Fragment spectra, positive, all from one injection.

{"id": "S1", "prec_mz": 315.1221, "peak_list": [[85.065,32],[86.973,30],[95.084,67],[99.082,30],[105.033,168,"C7H5O+"],[121.101,68,"C9H13+"],[127.955,31],[128.067,29],[132.050,31],[137.135,29],[139.106,36],[148.910,30],[149.059,999,"C9H9O2+"],[150.062,155],[155.107,93],[173.114,83],[190.111,33],[230.120,38],[237.077,29],[252.203,33],[260.232,30],[262.227,32],[277.221,31],[279.193,54],[280.197,33],[280.258,66],[281.176,31],[297.205,41]]}
-> [M+H]+ of C18H18O5; probably Diethylene glycol dibenzoate, O=C(OCCOCCOC(=O)c1ccccc1)c1ccccc1 or a near isomer. RT 299 s.
Candidates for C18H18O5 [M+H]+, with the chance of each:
- Diethylene glycol dibenzoate, O=C(OCCOCCOC(=O)c1ccccc1)c1ccccc1 (0.49)
- not listed (0.51)

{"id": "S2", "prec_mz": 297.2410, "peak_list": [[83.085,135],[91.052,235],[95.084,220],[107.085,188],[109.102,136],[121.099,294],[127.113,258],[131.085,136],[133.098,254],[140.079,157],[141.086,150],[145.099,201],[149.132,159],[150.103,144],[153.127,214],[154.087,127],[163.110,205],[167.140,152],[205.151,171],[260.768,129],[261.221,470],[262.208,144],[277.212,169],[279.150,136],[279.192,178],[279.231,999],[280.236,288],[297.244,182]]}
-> Ion formula probably C18H33O3+. Much of the strong signal is not assigned to this ion. RT 299 s.

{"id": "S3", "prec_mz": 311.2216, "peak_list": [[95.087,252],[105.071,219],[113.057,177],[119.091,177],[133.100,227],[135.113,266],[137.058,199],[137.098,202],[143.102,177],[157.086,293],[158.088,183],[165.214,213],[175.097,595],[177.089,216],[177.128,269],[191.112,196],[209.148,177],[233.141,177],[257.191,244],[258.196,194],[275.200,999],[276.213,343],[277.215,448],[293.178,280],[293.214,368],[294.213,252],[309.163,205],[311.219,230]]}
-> Ion formula C18H31O4+; adduct and structure open. RT 301 s.

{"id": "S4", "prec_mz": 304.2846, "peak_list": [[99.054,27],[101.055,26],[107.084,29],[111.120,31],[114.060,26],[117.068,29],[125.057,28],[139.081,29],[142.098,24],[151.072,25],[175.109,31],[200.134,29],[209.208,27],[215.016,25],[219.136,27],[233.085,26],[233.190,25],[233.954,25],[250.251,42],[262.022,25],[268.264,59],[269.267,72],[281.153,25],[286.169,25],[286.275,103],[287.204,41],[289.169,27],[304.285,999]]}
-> Ion formula probably C17H38NO3+. RT 305 s.

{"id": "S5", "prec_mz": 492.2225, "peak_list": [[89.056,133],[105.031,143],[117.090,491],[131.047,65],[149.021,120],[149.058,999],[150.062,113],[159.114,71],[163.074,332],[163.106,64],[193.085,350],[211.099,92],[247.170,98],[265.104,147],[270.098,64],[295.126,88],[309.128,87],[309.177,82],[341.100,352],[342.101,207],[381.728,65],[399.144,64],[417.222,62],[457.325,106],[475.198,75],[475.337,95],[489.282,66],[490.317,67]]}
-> Ion formula probably C25H34NO9+. This ion alone may not settle the call. Much of the strong signal is not assigned to this ion. RT 310 s.

{"id": "S6", "prec_mz": 332.1490, "peak_list": [[105.031,65],[107.089,28],[109.098,22],[125.097,22],[148.963,20],[149.059,999,"C9H9O2+"],[150.062,120],[151.062,21],[166.159,22],[173.101,23],[185.161,29],[221.189,25],[233.073,25],[275.257,20],[277.225,23],[279.232,36],[289.183,22],[293.281,21],[294.275,105],[295.228,27],[295.283,51],[297.242,41],[312.287,46],[314.795,22],[315.151,23],[315.223,37],[317.212,21]]}
-> Ion formula C18H22NO5+; adduct and structure open. A better scan would help confirm this. RT 310 s.

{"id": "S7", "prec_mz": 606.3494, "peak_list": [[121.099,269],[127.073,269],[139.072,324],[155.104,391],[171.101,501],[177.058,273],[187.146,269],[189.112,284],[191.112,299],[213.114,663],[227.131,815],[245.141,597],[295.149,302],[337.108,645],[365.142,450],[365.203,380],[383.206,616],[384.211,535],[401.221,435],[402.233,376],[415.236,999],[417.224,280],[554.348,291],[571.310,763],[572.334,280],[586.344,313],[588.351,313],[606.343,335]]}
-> Ion formula probably C29H52NO12+. A better scan would help confirm this. RT 311 s.

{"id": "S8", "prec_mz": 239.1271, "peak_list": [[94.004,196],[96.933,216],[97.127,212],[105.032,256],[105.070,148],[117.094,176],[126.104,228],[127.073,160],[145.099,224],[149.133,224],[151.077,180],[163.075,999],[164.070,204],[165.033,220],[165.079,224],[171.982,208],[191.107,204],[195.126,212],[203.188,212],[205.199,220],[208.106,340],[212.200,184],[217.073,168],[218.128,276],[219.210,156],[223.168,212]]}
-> Ion formula C13H19O4+; adduct and structure open. A better scan would help confirm this. Much of the strong signal is not assigned to this ion. RT 315 s.

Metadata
Sample origin: Homo sapiens
Acquired on: maXis
Preparation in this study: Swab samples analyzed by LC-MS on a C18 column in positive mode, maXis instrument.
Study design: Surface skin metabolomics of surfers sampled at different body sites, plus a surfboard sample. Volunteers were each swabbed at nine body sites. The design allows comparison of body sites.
Material: skin swab, head
Method: C18 column, positive mode, maXis
Title: Surferbiome London
Tags: surferbiome, american gut
